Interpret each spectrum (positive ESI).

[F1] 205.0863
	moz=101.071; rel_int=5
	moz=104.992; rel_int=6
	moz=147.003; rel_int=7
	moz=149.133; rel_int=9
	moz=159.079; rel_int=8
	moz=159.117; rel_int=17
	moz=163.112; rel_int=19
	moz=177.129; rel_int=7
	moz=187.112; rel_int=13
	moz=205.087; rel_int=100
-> Tentative composition C12H13O3+. A better scan would help confirm this. Eluted at 14.8 min.

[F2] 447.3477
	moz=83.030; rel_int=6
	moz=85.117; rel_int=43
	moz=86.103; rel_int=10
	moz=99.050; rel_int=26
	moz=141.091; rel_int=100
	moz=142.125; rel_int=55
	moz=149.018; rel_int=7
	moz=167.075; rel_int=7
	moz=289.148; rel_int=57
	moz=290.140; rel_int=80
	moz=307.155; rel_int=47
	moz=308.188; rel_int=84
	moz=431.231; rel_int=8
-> Tentative composition C28H47O4+. Much of the strong signal is not assigned to this ion. Eluted at 14.8 min.

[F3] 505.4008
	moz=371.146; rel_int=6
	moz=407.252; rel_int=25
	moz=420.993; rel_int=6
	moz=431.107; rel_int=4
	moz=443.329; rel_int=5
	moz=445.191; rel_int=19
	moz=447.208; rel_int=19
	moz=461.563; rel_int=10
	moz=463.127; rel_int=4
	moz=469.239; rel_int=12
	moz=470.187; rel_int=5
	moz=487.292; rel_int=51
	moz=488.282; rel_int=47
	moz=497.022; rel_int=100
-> Tentative composition C30H53N2O4+. A better scan would help confirm this. Much of the strong signal is not assigned to this ion. Eluted at 14.7 min.

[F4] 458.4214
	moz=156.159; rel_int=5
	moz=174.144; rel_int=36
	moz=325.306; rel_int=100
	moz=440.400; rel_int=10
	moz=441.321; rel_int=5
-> Composition C27H56NO4+; not identified further. A better scan would help confirm this. Eluted at 14.8 min.

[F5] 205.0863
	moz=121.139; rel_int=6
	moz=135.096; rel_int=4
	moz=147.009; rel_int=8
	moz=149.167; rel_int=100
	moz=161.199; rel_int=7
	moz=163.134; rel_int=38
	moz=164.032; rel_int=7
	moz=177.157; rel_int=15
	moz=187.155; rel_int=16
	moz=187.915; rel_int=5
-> Tentative composition C12H13O3+. A better scan would help confirm this. Much of the strong signal is not assigned to this ion. Eluted at 14.8 min.

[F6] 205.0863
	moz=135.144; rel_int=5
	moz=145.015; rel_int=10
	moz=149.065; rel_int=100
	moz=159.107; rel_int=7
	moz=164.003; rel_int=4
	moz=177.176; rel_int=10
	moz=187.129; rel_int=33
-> Tentative composition C12H13O3+. A better scan would help confirm this. Much of the strong signal is not assigned to this ion. Eluted at 14.6 min.

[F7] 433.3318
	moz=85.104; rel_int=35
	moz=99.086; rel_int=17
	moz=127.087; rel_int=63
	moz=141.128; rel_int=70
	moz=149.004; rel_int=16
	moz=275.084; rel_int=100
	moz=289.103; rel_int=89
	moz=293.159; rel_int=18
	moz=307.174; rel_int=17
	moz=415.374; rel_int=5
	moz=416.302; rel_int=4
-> Tentative composition C27H45O4+. A better scan would help confirm this. Much of the strong signal is not assigned to this ion. Eluted at 14.7 min.

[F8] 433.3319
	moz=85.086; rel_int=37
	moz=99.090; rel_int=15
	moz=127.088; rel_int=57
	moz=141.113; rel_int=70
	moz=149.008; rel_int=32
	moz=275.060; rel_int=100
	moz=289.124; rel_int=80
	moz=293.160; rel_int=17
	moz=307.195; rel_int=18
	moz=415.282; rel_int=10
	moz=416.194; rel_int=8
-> Tentative composition C27H45O4+. A better scan would help confirm this. Much of the strong signal is not assigned to this ion. Eluted at 15.0 min.

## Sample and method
Organism: Homo sapiens
Acquired on: LTQ Velos ETD
Study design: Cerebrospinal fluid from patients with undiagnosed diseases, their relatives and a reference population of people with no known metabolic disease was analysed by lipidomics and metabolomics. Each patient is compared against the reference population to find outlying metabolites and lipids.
Method: LC-MS/MS lipidomics, positive mode
Material: cerebrospinal fluid
Clinical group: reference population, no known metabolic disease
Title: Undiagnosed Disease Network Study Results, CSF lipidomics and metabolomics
